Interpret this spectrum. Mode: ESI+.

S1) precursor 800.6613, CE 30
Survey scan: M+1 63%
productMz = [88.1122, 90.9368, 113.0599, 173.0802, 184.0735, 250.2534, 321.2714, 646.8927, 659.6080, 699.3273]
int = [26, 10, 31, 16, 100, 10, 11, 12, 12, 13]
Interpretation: Low-mass fragments fit 113.0599 C6H9O2+, 88.1122 C5H14N+. Formula: undetermined. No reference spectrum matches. RT = 1064 s

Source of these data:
Species: Caenorhabditis elegans
MS platform: Thermo Orbitrap ID-X Tribrid
Sample: genotype: osm-8(dr170) ptr-23(dr180) double mutant; time: day 1 adult; medium: NGM plates with OP50, 51 mM NaCl; material: whole worms (day 1 adults); method: positive mode lipidomics, C18; sample source: C.Elegans tissue
Dataset: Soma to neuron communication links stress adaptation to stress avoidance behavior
